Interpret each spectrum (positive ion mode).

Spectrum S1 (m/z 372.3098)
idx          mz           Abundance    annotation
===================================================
1            81.0701      12           C6H9+
2            95.0856      13           C7H11+
3            123.1159     10           C9H15+
4            245.2250     47           C18H29+
5            263.2352     100          C18H31O+
6            264.2394     25
7            337.2043     12
8            337.2728     52           C21H37O3+ (H2O + NH3 lost)
9            355.2823     10           C21H39O4+ (NH3 lost)
10           370.2786     10
Assignment: Ion C21H42NO4+, likely [M+NH4]+ of C21H38O4; structure open. Observed at 540 s.

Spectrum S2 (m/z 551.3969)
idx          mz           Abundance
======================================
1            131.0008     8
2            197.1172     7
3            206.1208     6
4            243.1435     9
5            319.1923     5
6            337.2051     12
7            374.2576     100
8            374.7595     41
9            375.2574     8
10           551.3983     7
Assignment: Ion formula probably C31H56N2O4P+. This ion alone may not settle the call. Observed at 543 s.

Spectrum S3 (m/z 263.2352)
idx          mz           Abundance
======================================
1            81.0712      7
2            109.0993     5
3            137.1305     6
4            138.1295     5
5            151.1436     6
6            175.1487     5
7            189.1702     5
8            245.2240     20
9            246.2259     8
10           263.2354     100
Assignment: Composition C18H31O+; not identified further. A better scan would help confirm this. Observed at 543 s.

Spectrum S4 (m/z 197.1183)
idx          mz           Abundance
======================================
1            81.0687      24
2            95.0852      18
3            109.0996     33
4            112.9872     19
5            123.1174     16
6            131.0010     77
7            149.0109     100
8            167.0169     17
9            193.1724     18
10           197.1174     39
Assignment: Precursor loses C2H2O3 to 123.1174. Small ions: 95.0852 C7H11+. Observed at 544 s.

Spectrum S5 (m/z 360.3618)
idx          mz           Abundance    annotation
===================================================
1            91.0538      6            C7H7+
2            92.0567      1
3            163.0734     2
4            197.1246     1
5            199.0278     1
6            268.2353     1
7            268.2999     11           C18H38N+ (C7H8 lost)
8            269.3019     4
9            358.3682     1
10           360.3603     100          C25H46N+ precursor
Assignment: [M]+ of C25H46N; a weak lead is Cetalkonium, CCCCCCCCCCCCCCCC[N+](C)(C)Cc1ccccc1 or something close to it. Observed at 544 s.
Candidates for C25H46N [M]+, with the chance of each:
0.58 Cetalkonium, CCCCCCCCCCCCCCCC[N+](C)(C)Cc1ccccc1
0.42 something else

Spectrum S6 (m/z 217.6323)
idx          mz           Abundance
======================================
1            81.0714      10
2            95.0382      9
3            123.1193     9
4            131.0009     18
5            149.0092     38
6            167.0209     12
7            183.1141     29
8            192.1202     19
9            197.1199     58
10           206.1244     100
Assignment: No annotation. Observed at 545 s.

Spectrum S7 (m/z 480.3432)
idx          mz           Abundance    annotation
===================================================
1            137.1315     2            C10H17+
2            155.0093     2            C3H8O5P+
3            308.3300     46           C21H42N+
4            309.3330     17
5            326.3390     12           C21H44NO+
6            406.3021     3
7            429.3297     3
8            437.3020     3            C22H46O6P+ (C2H5N lost)
9            462.3245     5
10           480.3425     100          C24H51NO6P+ precursor
Assignment: A weak lead: LPE O-19:1, C24H50NO6P, [M+H]+. A better scan would help confirm this. Observed at 546 s.

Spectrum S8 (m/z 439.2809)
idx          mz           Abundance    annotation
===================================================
1            98.9815      6
2            155.0082     11
3            183.0400     48           C5H12O5P+
4            201.0527     6
5            313.2729     100          C19H37O3+
6            314.2765     17
7            319.1964     5
8            337.2064     13
9            421.2697     27           C21H42O6P+ (H2O lost)
10           422.2770     6
Assignment: [M+H]+ of C21H43O7P; a weak lead is CCCCCCCCCCCCCCCC(=O)OCC(O)COP(=O)(O)OCC or something close to it. Class: Glycerophospholipids. Observed at 546 s.
Candidates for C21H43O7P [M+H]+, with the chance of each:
0.58 CCCCCCCCCCCCCCCC(=O)OCC(O)COP(=O)(O)OCC
0.09 CCCCCCCCCCCCCCCC(=O)OCC(O)COP(=O)(OC)OC
0.33 something else

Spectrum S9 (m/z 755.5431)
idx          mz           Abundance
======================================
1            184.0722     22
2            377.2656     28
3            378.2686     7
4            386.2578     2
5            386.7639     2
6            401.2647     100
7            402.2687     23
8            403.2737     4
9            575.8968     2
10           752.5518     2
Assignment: Formula candidates: C39H80O11P+ (score 0.09, explains 89%). Observed at 547 s.

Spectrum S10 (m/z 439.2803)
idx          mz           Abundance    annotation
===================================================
1            127.0158     17           C2H8O4P+
2            155.0091     18           C3H8O5P+
3            183.0398     62           C5H12O5P+
4            201.0528     10
5            239.1491     10
6            313.2718     100          C19H37O3+
7            314.2737     25
8            319.1927     14
9            337.2001     16
10           421.2694     37           C21H42O6P+ (H2O lost)
Assignment: [M+H]+ of C21H43O7P; a weak lead is CCCCCCCCCCCCCCCC(=O)OCC(O)COP(=O)(O)OCC or something close to it. Class: Glycerophospholipids. Observed at 547 s.
Candidates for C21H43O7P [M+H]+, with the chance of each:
0.57 CCCCCCCCCCCCCCCC(=O)OCC(O)COP(=O)(O)OCC
0.09 CCCCCCCCCCCCCCCC(=O)OCC(O)COP(=O)(OC)OC
0.34 something else

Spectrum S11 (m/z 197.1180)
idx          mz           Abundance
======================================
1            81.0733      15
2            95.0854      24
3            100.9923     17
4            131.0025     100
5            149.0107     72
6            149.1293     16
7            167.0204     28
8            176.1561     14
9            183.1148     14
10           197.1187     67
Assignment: Small ions: 95.0854 C7H11+. Observed at 547 s.

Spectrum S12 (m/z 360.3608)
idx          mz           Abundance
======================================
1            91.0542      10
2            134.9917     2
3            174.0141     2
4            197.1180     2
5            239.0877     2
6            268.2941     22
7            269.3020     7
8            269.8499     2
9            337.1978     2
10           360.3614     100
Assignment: Ion formula probably C25H46N+. Observed at 547 s.

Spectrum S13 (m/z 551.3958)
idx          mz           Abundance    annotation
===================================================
1            131.0005     11
2            197.1166     12
3            243.1449     6            C8H24N2O4P+
4            319.1927     11
5            337.2030     24
6            338.2094     7
7            374.2569     100
8            374.7586     49
9            375.2586     8
10           551.3950     12           C31H56N2O4P+ precursor
Assignment: Ion formula probably C31H56N2O4P+. This ion alone may not settle the call. Observed at 548 s.

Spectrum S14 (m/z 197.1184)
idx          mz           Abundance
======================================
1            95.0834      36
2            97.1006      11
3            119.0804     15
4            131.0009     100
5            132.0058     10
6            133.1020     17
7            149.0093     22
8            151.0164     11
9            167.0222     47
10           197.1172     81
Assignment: Precursor loses CH2O2 + H2O to 133.1020. Small ions: 97.1006 C7H13+. Observed at 549 s.

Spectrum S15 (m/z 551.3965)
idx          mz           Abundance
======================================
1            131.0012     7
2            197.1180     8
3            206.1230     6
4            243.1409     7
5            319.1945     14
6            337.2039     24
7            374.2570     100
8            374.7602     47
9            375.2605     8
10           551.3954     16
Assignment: Ion formula probably C31H56N2O4P+. This ion alone may not settle the call. Observed at 549 s.

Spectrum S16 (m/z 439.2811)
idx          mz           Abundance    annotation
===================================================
1            127.0160     8
2            155.0102     11           C3H8O5P+
3            183.0398     81           C5H12O5P+
4            184.0401     9
5            201.0504     11           C5H14O6P+
6            313.2718     100          C19H37O3+
7            314.2733     17
8            319.1963     8
9            337.2048     17
10           421.2706     33           C21H42O6P+ (H2O lost)
Assignment: [M+H]+ of C21H43O7P; a weak lead is CCCCCCCCCCCCCCCC(=O)OCC(O)COP(=O)(O)OCC or something close to it. Observed at 549 s.
Candidates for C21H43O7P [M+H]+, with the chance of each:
0.59 CCCCCCCCCCCCCCCC(=O)OCC(O)COP(=O)(O)OCC
0.09 CCCCCCCCCCCCCCCC(=O)OCC(O)COP(=O)(OC)OC
0.32 something else

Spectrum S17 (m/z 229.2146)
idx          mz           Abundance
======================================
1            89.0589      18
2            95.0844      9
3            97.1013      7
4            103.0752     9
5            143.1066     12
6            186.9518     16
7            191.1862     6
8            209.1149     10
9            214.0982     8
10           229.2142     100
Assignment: Ion formula probably C14H29O2+. Observed at 555 s.

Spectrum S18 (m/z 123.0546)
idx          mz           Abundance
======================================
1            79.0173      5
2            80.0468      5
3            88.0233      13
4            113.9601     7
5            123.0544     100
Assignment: Ion C6H7N2O+, likely [M+H]+ of C6H6N2O; structure open. Observed at 557 s.

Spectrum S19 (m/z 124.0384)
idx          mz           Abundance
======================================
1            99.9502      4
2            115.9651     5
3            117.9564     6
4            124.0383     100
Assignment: Ion formula probably C6H6NO2+. A better scan would help confirm this. Observed at 557 s.

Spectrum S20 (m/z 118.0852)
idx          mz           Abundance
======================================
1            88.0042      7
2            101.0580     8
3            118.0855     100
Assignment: Ion formula probably C5H12NO2+. A better scan would help confirm this. Observed at 558 s.

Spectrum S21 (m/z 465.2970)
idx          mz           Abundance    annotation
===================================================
1            155.0065     11
2            183.0422     37
3            201.0475     10
4            339.2856     100          C21H39O3+
5            345.2017     9            C14H34O7P+
6            368.3628     10
7            445.3451     9
8            447.2813     18
9            447.3573     11
10           448.3469     9
Assignment: Ion C23H46O7P+, likely [M+H]+ of C23H45O7P; structure open. Observed at 561 s.
Candidates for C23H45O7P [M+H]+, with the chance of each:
0.38 CCCCCCCCC=CCCCCCCCC(=O)OCC(O)COP(=O)(O)OCC
0.21 CCCCCCCCC=CCCCCCCCC(=O)OCC(O)COP(=O)(OC)OC
0.41 something else

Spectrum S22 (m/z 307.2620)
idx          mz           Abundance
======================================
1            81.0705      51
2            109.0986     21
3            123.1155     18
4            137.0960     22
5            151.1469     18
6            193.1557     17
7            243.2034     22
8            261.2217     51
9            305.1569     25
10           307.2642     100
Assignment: Small ions: 151.1469 C11H19+, 137.0960 C9H13O+, 81.0705 C6H9+. Observed at 563 s.

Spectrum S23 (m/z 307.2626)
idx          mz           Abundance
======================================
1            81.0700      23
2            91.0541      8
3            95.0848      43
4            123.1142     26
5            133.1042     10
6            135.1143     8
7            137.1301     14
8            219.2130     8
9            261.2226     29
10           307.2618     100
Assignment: Composition C20H35O2+; not identified further. Observed at 564 s.

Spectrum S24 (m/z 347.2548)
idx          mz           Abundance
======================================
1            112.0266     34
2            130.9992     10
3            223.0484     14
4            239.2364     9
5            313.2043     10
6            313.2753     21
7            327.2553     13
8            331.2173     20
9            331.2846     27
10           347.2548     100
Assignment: Ion formula probably C22H35O3+. A better scan would help confirm this. Much of the strong signal is not assigned to this ion. Observed at 565 s.

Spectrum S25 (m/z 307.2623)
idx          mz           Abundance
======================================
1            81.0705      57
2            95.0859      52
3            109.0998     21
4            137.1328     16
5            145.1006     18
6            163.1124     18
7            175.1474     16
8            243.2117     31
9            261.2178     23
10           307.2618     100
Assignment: A weak lead: FA 18:3 ethyl ester, C20H34O2, [M+H]+. Observed at 566 s.

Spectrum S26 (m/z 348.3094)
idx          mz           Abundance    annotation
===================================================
1            112.0269     33
2            223.0460     10
3            231.1445     16
4            239.2349     74           C16H31O+
5            257.2447     20           C16H33O2+ (C3H9NO2 lost)
6            313.2050     13
7            313.2719     100          C19H37O3+ (H2O + NH3 lost)
8            314.2739     21
9            331.2178     18
10           331.2817     40           C19H39O4+ (NH3 lost)
Assignment: Probably MG 16:0, C19H38O4, as [M+NH4]+. Observed at 568 s.

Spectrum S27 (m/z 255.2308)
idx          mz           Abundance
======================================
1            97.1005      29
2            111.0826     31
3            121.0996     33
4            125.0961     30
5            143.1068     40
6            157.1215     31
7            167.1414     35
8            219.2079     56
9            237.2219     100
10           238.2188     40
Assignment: Small ions: 143.1068 C8H15O2+, 125.0961 C8H13O+, 97.1005 C7H13+. Observed at 571 s.

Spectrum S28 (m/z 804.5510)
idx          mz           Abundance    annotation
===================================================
1            86.0968      7            C5H12N+
2            146.9807     33           C2H5NaO4P+
3            184.0725     18
4            599.5009     8
5            600.5051     4
6            621.4828     36
7            622.4899     13
8            745.4752     24           C41H71NaO8P+ (C3H9N lost)
9            746.4745     12           C40H70NNaO8P+ (C4H10 lost)
10           804.5535     100          C44H80NNaO8P+ precursor
Assignment: A weak lead: PC 36:4, C44H80NO8P, [M+Na]+. Observed at 572 s.

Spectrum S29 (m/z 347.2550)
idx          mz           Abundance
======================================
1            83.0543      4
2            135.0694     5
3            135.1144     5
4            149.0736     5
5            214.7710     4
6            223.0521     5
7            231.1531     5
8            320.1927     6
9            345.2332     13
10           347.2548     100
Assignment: Ion formula probably C22H35O3+. A better scan would help confirm this. Observed at 573 s.

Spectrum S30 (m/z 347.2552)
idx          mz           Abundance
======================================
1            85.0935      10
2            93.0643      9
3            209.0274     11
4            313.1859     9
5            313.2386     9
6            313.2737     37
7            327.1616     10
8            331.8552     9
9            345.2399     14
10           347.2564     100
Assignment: Ion formula probably C22H35O3+. A better scan would help confirm this. Observed at 574 s.

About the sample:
Organism: Mus musculus
Acquired on: maXis
Run details: health: NASH, obesity; method: reverse phase C18, ESI positive, maXis Impact HD; genotype: wild type; extract: ethanol-water (9:1); time: 6 months; treatment: high-fat diet; material: feces; strain: C57Bl/6; antibiotics: none
Dataset: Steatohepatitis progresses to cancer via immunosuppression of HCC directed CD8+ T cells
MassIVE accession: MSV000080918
